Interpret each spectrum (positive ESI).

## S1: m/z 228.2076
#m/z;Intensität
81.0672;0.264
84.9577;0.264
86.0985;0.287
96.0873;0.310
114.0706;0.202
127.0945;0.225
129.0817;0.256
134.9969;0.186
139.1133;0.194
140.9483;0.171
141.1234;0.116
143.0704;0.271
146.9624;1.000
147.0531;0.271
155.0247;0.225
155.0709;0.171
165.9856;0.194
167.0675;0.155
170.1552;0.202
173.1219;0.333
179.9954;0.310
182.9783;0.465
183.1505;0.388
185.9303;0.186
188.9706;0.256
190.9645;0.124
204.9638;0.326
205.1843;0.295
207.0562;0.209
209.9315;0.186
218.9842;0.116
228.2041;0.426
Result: Precursor loses C2H7N to 183.1505. No confident formula. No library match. Elutes at 1.6 min.

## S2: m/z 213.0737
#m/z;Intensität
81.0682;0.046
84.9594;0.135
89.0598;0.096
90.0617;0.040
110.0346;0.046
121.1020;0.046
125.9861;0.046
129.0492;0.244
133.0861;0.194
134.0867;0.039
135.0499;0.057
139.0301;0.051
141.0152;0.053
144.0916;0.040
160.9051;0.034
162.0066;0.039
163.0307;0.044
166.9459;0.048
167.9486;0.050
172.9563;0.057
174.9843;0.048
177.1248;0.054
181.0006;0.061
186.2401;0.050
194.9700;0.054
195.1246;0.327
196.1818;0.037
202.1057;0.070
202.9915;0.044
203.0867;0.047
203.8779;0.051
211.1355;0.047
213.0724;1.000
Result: By mass alone: 133.0861 C6H13O3+, 110.0346 C4H4N3O+, 89.0598 C4H9O2+. No confident formula. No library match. Elutes at 1.6 min.

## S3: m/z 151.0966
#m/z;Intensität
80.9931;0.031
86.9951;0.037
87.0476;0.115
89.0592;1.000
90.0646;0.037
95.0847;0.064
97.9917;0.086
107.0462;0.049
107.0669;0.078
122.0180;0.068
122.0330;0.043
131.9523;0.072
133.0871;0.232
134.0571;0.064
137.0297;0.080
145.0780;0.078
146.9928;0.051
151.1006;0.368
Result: [M+H]+ of C6H14O4, probably Triethylene glycol, OCCOCCOCCO. Class: Organooxygen compounds. This scan alone may not settle the call. Confidence 0.76. Elutes at 1.8 min.
Peaks:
89.0592 C4H9O2+ from *CCOCCO
Structure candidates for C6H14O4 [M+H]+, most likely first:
0.76 Triethylene glycol, OCCOCCOCCO
0.24 something else

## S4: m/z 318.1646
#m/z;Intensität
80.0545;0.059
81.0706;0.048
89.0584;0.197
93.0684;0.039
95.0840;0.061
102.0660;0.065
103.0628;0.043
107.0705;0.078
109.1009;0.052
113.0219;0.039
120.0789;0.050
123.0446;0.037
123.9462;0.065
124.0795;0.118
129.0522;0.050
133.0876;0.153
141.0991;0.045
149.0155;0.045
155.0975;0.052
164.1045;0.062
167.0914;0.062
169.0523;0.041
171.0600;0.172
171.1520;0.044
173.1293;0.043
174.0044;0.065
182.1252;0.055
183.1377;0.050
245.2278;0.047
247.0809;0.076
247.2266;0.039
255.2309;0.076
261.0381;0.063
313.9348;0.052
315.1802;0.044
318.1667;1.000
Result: By mass alone: 167.0914 C6H15O5+, 109.1009 C8H13+, 107.0705 C4H11O3+, 102.0660 C3H8N3O+. No confident formula. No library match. Elutes at 2.1 min.

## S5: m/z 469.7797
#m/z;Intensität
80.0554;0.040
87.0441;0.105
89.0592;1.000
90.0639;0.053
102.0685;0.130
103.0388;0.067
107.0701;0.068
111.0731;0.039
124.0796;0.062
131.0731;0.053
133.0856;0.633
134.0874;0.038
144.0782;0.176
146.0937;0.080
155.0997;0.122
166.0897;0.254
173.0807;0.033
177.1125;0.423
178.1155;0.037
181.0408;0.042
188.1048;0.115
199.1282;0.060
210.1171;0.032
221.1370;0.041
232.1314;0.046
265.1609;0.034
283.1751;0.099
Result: By mass alone: 133.0856 C6H13O3+, 107.0701 C4H11O3+, 103.0388 C4H7O3+, 89.0592 C4H9O2+, 87.0441 C4H7O2+. No confident formula. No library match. Elutes at 2.5 min.

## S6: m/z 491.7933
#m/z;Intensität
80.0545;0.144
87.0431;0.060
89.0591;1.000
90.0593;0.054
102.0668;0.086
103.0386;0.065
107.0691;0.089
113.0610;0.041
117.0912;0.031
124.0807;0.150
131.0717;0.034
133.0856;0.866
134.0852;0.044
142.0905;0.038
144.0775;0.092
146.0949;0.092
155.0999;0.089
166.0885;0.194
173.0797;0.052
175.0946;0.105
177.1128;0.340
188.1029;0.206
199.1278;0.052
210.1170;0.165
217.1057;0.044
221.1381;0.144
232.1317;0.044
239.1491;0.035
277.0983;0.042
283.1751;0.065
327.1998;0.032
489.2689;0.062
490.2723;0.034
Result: By mass alone: 133.0856 C6H13O3+, 103.0386 C4H7O3+. No confident formula. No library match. Elutes at 2.5 min.

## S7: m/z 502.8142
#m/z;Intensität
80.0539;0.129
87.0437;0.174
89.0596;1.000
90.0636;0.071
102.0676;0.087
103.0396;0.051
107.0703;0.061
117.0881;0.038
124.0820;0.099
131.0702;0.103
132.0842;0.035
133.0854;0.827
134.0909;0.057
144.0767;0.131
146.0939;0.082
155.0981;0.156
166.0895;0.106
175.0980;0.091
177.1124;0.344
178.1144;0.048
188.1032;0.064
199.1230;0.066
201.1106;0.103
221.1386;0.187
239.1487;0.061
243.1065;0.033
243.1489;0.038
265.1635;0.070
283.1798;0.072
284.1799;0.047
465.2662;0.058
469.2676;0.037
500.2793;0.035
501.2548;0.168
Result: By mass alone: 144.0767 C5H10N3O2+, 133.0854 C6H13O3+, 131.0702 C6H11O3+, 107.0703 C4H11O3+, 89.0596 C4H9O2+, 87.0437 C4H7O2+. No confident formula. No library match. Elutes at 2.6 min.

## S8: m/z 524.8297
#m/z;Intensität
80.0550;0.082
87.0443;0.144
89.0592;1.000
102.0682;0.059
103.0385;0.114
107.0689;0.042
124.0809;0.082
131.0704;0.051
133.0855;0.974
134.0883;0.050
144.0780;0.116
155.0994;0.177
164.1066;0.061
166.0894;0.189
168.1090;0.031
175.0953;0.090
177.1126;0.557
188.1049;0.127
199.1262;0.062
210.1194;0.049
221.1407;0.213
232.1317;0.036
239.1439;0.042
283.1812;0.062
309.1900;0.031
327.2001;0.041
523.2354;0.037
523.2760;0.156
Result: By mass alone: 164.1066 C10H14NO+, 133.0855 C6H13O3+, 131.0704 C6H11O3+, 103.0385 C4H7O3+, 89.0592 C4H9O2+, 87.0443 C4H7O2+. No confident formula. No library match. Elutes at 2.6 min.

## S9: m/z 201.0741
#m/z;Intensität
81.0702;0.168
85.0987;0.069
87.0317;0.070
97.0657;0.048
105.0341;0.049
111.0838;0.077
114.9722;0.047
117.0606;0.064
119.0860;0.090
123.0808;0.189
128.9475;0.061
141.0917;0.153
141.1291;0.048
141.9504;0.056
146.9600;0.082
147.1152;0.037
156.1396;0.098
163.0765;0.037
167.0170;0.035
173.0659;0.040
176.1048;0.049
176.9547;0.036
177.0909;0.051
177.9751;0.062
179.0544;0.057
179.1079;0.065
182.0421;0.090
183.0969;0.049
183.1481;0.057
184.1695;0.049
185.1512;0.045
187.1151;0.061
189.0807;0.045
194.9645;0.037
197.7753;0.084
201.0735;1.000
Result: Likely inorganic or metal-containing ion. This scan alone may not settle the call. Confidence 0.53. Elutes at 2.6 min.

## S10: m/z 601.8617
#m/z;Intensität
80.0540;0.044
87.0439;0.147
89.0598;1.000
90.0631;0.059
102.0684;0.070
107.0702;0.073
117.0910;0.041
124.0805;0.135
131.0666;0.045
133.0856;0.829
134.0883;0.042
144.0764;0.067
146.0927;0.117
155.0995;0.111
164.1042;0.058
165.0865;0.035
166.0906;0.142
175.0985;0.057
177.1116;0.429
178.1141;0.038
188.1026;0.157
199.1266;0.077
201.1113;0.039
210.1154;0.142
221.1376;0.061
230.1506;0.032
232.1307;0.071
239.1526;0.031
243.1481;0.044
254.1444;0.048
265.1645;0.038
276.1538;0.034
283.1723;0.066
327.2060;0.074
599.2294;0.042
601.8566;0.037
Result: By mass alone: 146.0927 C5H12N3O2+, 144.0764 C5H10N3O2+, 133.0856 C6H13O3+, 107.0702 C4H11O3+, 89.0598 C4H9O2+, 87.0439 C4H7O2+. No confident formula. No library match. Elutes at 2.6 min.

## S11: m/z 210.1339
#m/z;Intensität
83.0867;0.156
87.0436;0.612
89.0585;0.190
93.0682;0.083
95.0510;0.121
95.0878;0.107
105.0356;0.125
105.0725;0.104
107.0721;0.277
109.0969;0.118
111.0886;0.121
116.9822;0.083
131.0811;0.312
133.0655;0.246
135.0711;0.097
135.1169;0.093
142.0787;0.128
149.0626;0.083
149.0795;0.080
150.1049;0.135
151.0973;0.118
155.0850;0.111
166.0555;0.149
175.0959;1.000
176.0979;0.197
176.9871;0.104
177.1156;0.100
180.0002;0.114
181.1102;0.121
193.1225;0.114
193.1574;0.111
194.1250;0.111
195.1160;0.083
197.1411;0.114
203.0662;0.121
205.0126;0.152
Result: The ion is C8H20NO5+. This scan alone may not settle the call. Much of the strong signal is not assigned to this ion. Elutes at 2.7 min.

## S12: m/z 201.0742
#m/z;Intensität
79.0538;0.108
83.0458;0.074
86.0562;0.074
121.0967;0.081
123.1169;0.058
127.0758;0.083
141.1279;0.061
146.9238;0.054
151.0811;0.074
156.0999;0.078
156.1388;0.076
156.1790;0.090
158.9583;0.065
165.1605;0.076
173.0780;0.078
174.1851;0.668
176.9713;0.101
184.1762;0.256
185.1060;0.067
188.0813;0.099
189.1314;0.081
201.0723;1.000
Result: Precursor loses CO to 173.0780. By mass alone: 121.0967 C4H13N2O2+, 79.0538 C6H7+. No confident formula. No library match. Elutes at 3.1 min.

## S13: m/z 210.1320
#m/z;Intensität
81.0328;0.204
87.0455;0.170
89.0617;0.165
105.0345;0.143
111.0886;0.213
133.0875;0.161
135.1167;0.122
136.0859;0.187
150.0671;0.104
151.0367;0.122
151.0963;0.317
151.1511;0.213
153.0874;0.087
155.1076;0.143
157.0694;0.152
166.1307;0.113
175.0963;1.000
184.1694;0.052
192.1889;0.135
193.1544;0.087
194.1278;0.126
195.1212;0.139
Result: By mass alone: 151.0963 C6H15O4+, 135.1167 C10H15+. No confident formula. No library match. Elutes at 3.3 min.

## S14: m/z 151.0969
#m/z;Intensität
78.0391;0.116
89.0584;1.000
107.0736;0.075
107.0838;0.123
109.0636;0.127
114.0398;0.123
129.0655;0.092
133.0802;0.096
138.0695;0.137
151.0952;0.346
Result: Ion C6H15O4+, likely [M+H]+ of C6H14O4; structure open. Elutes at 3.3 min.

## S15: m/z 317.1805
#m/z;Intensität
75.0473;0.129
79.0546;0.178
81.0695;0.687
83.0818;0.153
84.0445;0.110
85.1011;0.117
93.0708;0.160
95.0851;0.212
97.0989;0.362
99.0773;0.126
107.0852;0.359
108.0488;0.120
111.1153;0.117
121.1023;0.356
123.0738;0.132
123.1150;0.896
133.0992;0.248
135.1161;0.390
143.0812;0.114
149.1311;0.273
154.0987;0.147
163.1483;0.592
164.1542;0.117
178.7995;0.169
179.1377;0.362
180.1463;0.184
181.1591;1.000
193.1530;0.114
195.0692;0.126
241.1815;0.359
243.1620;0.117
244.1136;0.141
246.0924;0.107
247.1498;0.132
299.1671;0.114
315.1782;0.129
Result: By mass alone: 143.0812 C6H11N2O2+, 107.0852 C8H11+, 95.0851 C7H11+, 85.1011 C6H13+, 84.0445 C4H6NO+, 81.0695 C6H9+, 79.0546 C6H7+. No confident formula. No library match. Elutes at 3.4 min.

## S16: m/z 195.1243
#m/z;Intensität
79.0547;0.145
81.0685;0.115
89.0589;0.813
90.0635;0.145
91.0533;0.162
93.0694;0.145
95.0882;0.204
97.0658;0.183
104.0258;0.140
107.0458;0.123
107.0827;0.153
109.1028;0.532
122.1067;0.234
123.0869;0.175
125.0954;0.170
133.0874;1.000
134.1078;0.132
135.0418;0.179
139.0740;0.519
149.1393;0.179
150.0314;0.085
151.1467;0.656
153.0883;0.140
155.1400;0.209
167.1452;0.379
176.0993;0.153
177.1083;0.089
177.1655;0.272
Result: No confident formula. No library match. Elutes at 3.5 min.

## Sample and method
Species: Homo sapiens
Mass spectrometer: maXis
Material: feces (swab extract)
Extract: 90% ethanol
Dataset: AMG 500 09202016
